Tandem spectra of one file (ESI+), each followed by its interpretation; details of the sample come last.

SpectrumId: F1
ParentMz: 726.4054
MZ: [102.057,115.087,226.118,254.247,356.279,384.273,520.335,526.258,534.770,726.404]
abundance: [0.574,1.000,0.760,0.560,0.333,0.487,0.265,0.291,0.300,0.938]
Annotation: By mass alone: 115.087 C5H11N2O+, 102.057 C4H8NO2+. Observed at 5.5 min.

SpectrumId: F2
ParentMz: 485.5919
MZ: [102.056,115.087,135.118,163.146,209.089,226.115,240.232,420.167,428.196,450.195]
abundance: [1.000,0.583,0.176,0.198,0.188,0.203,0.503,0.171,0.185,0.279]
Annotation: By mass alone: 135.118 C10H15+, 115.087 C5H11N2O+, 102.056 C4H8NO2+. Observed at 5.3 min.

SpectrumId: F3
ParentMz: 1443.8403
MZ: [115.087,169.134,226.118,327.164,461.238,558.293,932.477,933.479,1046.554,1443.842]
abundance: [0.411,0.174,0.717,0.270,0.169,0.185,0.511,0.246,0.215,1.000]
annotation: ["C5H11N2O+","C9H17N2O+",null,null,null,null,null,null,null,"C69H115N14O19+ (precursor)"]
Annotation: [M+H]+ of C69H114N14O19; a weak lead is Lyngbyacyclamide A, CCCCCCCC1CC(=O)NC(C(C)C)C(=O)NC(C(O)C(C)C)C(=O)NC(CCO)C(=O)NC(CC(C)C)C(=O)NC(CCC(N)=O)C(=O)N(C)C(C(C)CC)C(=O)NC(C(O)C(N)=O)C(=O)NC(C(C)O)C(=O)N2CCCC2C(=O)NC(Cc2ccccc2)C(=O)NC(C(C)O)C(=O)N1 or something close to it. Observed at 5.7 min.

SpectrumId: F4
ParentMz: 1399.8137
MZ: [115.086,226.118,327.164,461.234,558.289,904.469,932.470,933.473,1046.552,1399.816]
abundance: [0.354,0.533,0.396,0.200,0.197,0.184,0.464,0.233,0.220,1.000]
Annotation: By mass alone: 115.086 C5H11N2O+. Observed at 5.6 min.

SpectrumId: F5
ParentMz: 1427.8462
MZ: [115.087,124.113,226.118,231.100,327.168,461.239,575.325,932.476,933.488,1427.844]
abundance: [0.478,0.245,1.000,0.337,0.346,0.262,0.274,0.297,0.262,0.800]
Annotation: By mass alone: 124.113 C8H14N+, 115.087 C5H11N2O+. Observed at 6.0 min.

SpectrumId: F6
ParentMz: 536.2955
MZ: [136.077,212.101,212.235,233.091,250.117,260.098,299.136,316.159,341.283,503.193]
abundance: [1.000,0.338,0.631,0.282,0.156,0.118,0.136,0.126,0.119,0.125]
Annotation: Unknown. Observed at 5.0 min.

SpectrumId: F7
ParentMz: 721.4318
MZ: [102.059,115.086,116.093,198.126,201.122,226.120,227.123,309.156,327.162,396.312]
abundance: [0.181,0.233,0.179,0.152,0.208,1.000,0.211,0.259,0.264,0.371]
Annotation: By mass alone: 115.086 C5H11N2O+. Observed at 6.2 min.

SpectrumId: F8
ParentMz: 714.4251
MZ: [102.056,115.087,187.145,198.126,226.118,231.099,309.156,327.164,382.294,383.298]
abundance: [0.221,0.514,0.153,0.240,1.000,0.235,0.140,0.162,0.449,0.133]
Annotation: By mass alone: 115.087 C5H11N2O+, 102.056 C4H8NO2+. Observed at 6.0 min.

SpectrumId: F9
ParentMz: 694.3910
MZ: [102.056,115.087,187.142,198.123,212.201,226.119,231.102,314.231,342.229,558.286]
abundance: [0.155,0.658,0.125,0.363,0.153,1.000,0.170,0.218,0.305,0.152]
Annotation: By mass alone: 115.087 C5H11N2O+, 102.056 C4H8NO2+. Observed at 5.0 min.

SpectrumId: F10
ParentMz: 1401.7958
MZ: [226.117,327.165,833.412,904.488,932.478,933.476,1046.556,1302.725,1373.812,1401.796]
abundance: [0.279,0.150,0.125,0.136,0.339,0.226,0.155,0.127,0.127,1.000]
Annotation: Mass differences fit CO to 1373.812. Observed at 5.2 min.

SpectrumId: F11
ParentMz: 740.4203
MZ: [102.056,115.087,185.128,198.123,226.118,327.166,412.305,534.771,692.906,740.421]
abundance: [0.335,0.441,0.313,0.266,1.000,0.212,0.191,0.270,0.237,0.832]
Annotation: By mass alone: 115.087 C5H11N2O+, 102.056 C4H8NO2+. Observed at 5.9 min.

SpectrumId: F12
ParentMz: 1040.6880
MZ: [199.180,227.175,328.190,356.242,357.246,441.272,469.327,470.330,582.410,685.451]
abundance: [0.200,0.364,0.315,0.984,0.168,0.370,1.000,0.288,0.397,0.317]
annotation: ["C11H23N2O+","C12H23N2O2+",null,null,null,null,null,null,null,null]
Annotation: [M+H]+ of C52H93N7O14; a weak lead is CC(C)CCCCCCCCC(O)CC(=O)NC(CCC(=O)O)C(=O)NC(CC(C)C)C(=O)NC(CC(C)C)C(=O)NC(C(=O)NC(CC(=O)O)C(=O)NC(CC(C)C)C(=O)NC(CC(C)C)C(=O)O)C(C)C or something close to it. Likely class: Carboxylic acids and derivatives. Observed at 6.9 min.
Ranked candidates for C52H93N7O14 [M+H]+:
- CC(C)CCCCCCCCC(O)CC(=O)NC(CCC(=O)O)C(=O)NC(CC(C)C)C(=O)NC(CC(C)C)C(=O)NC(C(=O)NC(CC(=O)O)C(=O)NC(CC(C)C)C(=O)NC(CC(C)C)C(=O)O)C(C)C (0.10)
- Gageostatin A, CCC(C)CCCCCCCC(O)CC(=O)NC(CCC(=O)O)C(=O)NC(CC(C)C)C(=O)NC(CC(C)C)C(=O)NC(C(=O)NC(CC(=O)O)C(=O)NC(CC(C)C)C(=O)NC(CC(C)C)C(=O)O)C(C)C (0.08)
- CCCCCCCCCCCC(O)CC(=O)NC(CCC(=O)O)C(=O)NC(CC(C)C)C(=O)NC(CC(C)C)C(=O)NC(C(=O)NC(CC(=O)O)C(=O)NC(CC(C)C)C(=O)NC(CC(C)C)C(=O)O)C(C)C (0.07)
- none of these (0.75)

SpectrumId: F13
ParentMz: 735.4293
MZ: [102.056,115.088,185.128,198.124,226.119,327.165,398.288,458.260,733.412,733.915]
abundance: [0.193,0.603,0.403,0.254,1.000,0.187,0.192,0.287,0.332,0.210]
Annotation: By mass alone: 115.088 C5H11N2O+, 102.056 C4H8NO2+. Observed at 5.7 min.

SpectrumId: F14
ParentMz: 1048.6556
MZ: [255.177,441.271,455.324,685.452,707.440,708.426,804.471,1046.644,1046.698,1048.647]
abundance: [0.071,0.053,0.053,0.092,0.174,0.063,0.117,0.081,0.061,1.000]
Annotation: [M+Na]+ of C51H91N7O14; a weak lead is CC(C)CCCCCCCC(O)CC(=O)NC(CCC(=O)O)C(=O)NC(CC(C)C)C(=O)NC(CC(C)C)C(=O)NC(C(=O)NC(CC(=O)O)C(=O)NC(CC(C)C)C(=O)NC(CC(C)C)C(=O)O)C(C)C or something close to it. Likely class: Carboxylic acids and derivatives. Another ion of the same compound would help confirm this. Observed at 6.7 min.

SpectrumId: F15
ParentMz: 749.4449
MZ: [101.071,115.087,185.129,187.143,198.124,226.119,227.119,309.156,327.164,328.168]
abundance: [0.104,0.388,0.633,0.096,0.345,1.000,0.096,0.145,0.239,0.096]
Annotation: By mass alone: 115.087 C5H11N2O+, 101.071 C4H9N2O+. Observed at 6.1 min.

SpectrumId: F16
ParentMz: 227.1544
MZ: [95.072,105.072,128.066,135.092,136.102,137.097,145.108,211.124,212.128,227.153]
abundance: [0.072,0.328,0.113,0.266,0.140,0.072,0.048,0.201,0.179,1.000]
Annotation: Likely formula C15H18N2 ([M+H]+, ion C15H19N2+). Observed at 5.0 min.

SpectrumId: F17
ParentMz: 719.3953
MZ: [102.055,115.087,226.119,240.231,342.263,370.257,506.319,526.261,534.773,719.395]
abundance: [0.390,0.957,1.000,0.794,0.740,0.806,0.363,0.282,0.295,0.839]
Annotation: By mass alone: 115.087 C5H11N2O+, 102.055 C4H8NO2+. Observed at 5.3 min.

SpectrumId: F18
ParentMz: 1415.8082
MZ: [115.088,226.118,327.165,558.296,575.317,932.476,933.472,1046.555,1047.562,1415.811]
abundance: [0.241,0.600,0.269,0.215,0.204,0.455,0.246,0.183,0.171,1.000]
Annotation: By mass alone: 115.088 C5H11N2O+. Observed at 5.3 min.

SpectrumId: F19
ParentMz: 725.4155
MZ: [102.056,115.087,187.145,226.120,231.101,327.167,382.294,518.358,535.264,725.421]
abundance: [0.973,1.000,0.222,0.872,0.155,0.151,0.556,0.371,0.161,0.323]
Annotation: By mass alone: 115.087 C5H11N2O+, 102.056 C4H8NO2+. Observed at 6.0 min.

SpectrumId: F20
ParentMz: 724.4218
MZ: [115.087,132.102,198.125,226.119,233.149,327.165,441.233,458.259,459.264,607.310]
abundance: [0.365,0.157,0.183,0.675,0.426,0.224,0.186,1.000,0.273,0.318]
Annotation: By mass alone: 115.087 C5H11N2O+. Observed at 5.3 min.

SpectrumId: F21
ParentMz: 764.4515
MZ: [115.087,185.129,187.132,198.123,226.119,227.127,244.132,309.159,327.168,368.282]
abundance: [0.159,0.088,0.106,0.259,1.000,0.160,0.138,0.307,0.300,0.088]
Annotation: By mass alone: 115.087 C5H11N2O+. Observed at 6.1 min.

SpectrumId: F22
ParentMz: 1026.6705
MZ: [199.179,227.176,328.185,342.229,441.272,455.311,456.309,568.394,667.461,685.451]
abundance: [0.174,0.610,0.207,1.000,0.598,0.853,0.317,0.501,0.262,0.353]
annotation: [null,"C12H23N2O2+",null,null,null,null,null,null,null,null]
Annotation: [M+H]+ of C51H91N7O14; a weak lead is CC(C)CCCCCCCC(O)CC(=O)NC(CCC(=O)O)C(=O)NC(CC(C)C)C(=O)NC(CC(C)C)C(=O)NC(C(=O)NC(CC(=O)O)C(=O)NC(CC(C)C)C(=O)NC(CC(C)C)C(=O)O)C(C)C or something close to it. Likely class: Carboxylic acids and derivatives. Observed at 6.7 min.
Ranked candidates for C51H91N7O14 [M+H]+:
- CC(C)CCCCCCCC(O)CC(=O)NC(CCC(=O)O)C(=O)NC(CC(C)C)C(=O)NC(CC(C)C)C(=O)NC(C(=O)NC(CC(=O)O)C(=O)NC(CC(C)C)C(=O)NC(CC(C)C)C(=O)O)C(C)C (0.31)
- none of these (0.69)

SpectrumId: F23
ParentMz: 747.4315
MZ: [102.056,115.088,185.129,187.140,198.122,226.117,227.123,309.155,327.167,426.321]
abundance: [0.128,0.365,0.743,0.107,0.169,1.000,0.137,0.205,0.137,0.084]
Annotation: By mass alone: 115.088 C5H11N2O+, 102.056 C4H8NO2+. Observed at 6.2 min.

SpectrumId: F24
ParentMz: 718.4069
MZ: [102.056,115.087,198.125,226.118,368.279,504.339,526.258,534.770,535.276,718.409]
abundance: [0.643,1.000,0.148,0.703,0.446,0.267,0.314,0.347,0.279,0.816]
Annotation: By mass alone: 115.087 C5H11N2O+, 102.056 C4H8NO2+. Observed at 5.9 min.

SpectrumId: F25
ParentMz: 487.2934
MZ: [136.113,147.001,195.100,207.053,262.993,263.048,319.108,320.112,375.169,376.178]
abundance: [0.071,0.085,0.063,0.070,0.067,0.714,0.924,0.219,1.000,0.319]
annotation: [null,null,null,null,null,null,"C17H20O4P+ (C12H24 lost)",null,null,null]
Annotation: Tentative composition C29H44O4P+. This scan alone may not settle the call. Observed at 6.8 min.

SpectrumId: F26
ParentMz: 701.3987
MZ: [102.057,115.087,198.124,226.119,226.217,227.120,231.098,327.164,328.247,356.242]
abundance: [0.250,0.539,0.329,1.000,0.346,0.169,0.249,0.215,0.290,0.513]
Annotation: By mass alone: 115.087 C5H11N2O+, 102.057 C4H8NO2+. Observed at 5.1 min.

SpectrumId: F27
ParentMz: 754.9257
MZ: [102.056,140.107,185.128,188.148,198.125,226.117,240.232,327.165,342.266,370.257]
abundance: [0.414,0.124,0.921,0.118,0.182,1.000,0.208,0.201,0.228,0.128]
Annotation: By mass alone: 102.056 C4H8NO2+. Observed at 5.4 min.

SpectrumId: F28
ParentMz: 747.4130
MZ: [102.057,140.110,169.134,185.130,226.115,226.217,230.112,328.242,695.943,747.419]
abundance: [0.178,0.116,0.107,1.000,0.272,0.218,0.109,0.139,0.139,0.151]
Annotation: By mass alone: 102.057 C4H8NO2+. Observed at 5.2 min.

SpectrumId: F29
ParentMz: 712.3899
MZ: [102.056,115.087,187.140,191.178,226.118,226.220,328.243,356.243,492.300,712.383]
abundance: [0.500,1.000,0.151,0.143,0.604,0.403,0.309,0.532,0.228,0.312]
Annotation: By mass alone: 115.087 C5H11N2O+, 102.056 C4H8NO2+. Observed at 5.2 min.

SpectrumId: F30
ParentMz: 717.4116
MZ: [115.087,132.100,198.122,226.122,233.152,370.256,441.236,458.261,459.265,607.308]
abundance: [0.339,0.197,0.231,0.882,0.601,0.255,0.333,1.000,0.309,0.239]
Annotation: By mass alone: 115.087 C5H11N2O+. Observed at 5.1 min.

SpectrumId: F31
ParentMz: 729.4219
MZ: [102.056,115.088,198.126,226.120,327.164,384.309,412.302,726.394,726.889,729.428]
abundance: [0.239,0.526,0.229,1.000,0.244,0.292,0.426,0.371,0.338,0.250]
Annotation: By mass alone: 115.088 C5H11N2O+, 102.056 C4H8NO2+. Observed at 5.9 min.

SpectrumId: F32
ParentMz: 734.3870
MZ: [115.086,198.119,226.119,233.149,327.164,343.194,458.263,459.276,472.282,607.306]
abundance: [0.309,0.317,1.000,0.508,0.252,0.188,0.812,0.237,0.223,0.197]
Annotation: By mass alone: 115.086 C5H11N2O+. Observed at 5.5 min.

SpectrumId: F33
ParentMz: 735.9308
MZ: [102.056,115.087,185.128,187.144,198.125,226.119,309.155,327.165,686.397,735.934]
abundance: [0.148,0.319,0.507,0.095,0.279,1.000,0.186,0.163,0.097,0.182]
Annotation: By mass alone: 115.087 C5H11N2O+, 102.056 C4H8NO2+. Observed at 5.7 min.

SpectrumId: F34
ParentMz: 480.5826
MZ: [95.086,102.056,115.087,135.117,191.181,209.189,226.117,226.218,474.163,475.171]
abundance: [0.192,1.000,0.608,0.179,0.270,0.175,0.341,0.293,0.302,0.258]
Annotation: By mass alone: 115.087 C5H11N2O+, 102.056 C4H8NO2+, 95.086 C7H11+. Observed at 5.2 min.

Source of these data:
Species: Bacillus subtilis
Mass spectrometer: maXis
Genotype: morphotype S
Strain: EA-CB0015
Data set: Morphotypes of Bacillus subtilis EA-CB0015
